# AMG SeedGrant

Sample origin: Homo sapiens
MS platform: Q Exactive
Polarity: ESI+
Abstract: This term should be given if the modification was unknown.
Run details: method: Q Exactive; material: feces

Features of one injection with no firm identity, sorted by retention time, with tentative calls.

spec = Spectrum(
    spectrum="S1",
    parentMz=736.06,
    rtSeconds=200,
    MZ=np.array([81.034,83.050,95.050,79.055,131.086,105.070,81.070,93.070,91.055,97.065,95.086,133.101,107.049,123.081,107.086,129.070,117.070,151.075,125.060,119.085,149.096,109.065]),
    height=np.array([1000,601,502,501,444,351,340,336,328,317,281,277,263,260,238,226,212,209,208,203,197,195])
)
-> By mass alone: 133.101 C10H13+, 131.086 C10H11+, 105.070 C8H9+, 95.086 C7H11+, 93.070 C7H9+, 91.055 C7H7+, 81.070 C6H9+, 79.055 C6H7+. Often a marker: 91.055 (benzyl or tropylium); isomers are possible. No formula scored well. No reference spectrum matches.

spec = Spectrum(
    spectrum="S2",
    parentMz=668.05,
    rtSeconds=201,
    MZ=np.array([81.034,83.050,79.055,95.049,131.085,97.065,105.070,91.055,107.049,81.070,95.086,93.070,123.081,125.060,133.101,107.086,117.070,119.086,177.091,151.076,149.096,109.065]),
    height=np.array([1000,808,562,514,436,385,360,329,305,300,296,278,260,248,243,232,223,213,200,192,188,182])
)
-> By mass alone: 133.101 C10H13+, 131.085 C10H11+, 105.070 C8H9+, 95.086 C7H11+, 93.070 C7H9+, 91.055 C7H7+, 81.070 C6H9+, 79.055 C6H7+. Often a marker: 91.055 (benzyl or tropylium); isomers are possible. No formula scored well. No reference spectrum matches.

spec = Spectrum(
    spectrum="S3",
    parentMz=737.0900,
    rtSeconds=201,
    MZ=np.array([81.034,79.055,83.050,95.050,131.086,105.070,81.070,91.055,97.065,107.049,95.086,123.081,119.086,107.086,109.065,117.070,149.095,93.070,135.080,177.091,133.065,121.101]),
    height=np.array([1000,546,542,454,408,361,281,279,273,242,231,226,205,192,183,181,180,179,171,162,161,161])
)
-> By mass alone: 131.086 C10H11+, 119.086 C9H11+, 107.086 C8H11+, 105.070 C8H9+, 95.086 C7H11+, 91.055 C7H7+, 81.070 C6H9+, 79.055 C6H7+. Often a marker: 91.055 (benzyl or tropylium); isomers are possible. No formula scored well. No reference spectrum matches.

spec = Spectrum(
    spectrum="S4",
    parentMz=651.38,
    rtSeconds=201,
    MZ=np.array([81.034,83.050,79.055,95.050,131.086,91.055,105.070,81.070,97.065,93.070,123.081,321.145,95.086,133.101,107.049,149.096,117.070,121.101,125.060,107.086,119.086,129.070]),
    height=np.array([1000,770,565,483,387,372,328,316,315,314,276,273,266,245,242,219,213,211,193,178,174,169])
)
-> By mass alone: 133.101 C10H13+, 131.086 C10H11+, 105.070 C8H9+, 95.086 C7H11+, 93.070 C7H9+, 91.055 C7H7+, 81.070 C6H9+, 79.055 C6H7+. Often a marker: 91.055 (benzyl or tropylium); isomers are possible. No formula scored well. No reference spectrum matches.

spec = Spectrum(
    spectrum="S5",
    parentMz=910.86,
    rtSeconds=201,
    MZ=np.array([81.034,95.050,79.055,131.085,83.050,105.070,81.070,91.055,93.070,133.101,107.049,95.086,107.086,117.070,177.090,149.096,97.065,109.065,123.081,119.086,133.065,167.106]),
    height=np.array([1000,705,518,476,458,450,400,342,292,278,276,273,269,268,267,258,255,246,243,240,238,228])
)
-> By mass alone: 133.101 C10H13+, 131.085 C10H11+, 105.070 C8H9+, 95.086 C7H11+, 93.070 C7H9+, 91.055 C7H7+, 81.070 C6H9+, 79.055 C6H7+. Often a marker: 91.055 (benzyl or tropylium); isomers are possible. No formula scored well. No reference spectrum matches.

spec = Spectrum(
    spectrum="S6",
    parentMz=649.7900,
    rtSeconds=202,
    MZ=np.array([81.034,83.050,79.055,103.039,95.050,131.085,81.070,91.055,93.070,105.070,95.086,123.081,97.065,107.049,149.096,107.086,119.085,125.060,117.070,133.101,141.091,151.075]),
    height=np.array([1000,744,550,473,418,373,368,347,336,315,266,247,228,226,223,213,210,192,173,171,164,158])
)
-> By mass alone: 131.085 C10H11+, 105.070 C8H9+, 103.039 C4H7O3+, 95.086 C7H11+, 93.070 C7H9+, 91.055 C7H7+, 81.070 C6H9+, 79.055 C6H7+. Often a marker: 91.055 (benzyl or tropylium); isomers are possible. No formula scored well. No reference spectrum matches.

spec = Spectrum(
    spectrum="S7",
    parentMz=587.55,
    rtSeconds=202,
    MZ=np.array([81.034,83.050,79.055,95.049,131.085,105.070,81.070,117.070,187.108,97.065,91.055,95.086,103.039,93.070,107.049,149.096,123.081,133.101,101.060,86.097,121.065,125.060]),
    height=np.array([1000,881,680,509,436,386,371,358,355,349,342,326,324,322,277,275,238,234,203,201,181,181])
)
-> By mass alone: 131.085 C10H11+, 117.070 C9H9+, 105.070 C8H9+, 103.039 C4H7O3+, 95.086 C7H11+, 91.055 C7H7+, 81.070 C6H9+, 79.055 C6H7+. Often a marker: 91.055 (benzyl or tropylium); isomers are possible. No formula scored well. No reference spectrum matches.

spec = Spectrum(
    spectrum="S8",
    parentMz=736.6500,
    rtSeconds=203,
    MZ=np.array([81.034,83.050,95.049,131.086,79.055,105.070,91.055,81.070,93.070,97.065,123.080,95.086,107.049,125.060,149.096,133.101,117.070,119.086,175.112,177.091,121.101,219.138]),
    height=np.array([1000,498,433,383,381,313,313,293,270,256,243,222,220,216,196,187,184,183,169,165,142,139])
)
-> By mass alone: 133.101 C10H13+, 131.086 C10H11+, 105.070 C8H9+, 95.086 C7H11+, 93.070 C7H9+, 91.055 C7H7+, 81.070 C6H9+, 79.055 C6H7+. Often a marker: 91.055 (benzyl or tropylium); isomers are possible. No formula scored well. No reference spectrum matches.
